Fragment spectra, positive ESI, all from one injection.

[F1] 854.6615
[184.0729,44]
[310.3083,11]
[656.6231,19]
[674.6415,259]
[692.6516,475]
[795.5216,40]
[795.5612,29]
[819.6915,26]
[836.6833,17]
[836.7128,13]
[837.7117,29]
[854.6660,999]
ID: Tentative composition C47H93NNaO10+. This ion alone may not settle the call. Estimated probability 0.72. Eluted at 483 s.

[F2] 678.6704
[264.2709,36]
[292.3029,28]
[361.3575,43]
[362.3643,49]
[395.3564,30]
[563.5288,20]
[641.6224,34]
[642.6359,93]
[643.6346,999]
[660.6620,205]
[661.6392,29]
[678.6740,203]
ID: Neutral losses: H2O to 660.6620, H2O + NH3 to 643.6346. Tentatively the lipid Cer 44:1;O2 (C44H87NO3, [M+H]+). Estimated probability 0.65. Eluted at 559 s.

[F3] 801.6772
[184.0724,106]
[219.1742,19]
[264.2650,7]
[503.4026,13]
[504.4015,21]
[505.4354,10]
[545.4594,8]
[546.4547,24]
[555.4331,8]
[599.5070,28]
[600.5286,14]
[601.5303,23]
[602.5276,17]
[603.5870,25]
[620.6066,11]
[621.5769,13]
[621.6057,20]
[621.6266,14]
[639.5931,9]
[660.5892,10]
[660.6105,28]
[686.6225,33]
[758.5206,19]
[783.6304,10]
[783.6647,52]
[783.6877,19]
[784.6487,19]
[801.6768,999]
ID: Neutral losses: NH3 to 784.6487, H2O to 783.6647. Formula: undetermined. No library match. Eluted at 560 s.

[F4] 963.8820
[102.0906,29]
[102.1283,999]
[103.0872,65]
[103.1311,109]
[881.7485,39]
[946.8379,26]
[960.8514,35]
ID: Fragments with one fitting formula: 103.0872 C4H11N2O+, 102.1283 C6H16N+. Formula: undetermined. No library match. Eluted at 649 s.

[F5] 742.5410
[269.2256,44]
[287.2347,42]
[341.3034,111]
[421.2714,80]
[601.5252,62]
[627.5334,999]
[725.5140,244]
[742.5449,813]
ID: Neutral losses: NH3 to 725.5140. Formula candidates: C48H72NO5+ 0.30; C41H77NO8P+ 0.12. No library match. Eluted at 676 s.

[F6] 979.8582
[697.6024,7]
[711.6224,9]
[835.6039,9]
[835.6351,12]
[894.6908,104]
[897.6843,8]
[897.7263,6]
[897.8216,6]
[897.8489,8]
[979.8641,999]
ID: Tentative composition C62H116NaO6+. This ion alone may not settle the call. Eluted at 690 s.

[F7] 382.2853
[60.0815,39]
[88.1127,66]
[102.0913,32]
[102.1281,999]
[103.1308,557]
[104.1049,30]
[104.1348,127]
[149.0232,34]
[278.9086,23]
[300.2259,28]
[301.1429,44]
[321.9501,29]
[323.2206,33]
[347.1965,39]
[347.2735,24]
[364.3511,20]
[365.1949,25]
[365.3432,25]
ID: Fragments with one fitting formula: 102.1281 C6H16N+, 88.1127 C5H14N+. Formula: undetermined. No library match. Eluted at 747 s.

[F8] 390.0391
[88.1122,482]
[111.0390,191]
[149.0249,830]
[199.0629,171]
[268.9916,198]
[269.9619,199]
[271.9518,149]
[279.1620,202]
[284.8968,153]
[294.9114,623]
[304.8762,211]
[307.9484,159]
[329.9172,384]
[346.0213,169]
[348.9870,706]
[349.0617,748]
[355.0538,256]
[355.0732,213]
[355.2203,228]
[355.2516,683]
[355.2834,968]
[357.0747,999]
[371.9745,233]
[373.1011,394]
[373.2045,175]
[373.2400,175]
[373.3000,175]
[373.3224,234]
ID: Fragments with one fitting formula: 88.1122 C5H14N+. Formula: undetermined. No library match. Eluted at 747 s.

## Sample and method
Sample origin: Mus musculus
This injection: strain: C57BL/6; material: sciatic nerve; treatment: high-fat diet plus streptozotocin; time: 16 weeks of age
Dataset: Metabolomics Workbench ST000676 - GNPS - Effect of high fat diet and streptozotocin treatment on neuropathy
Tags: Metabolomics Workbench, ST000676, MS analysis
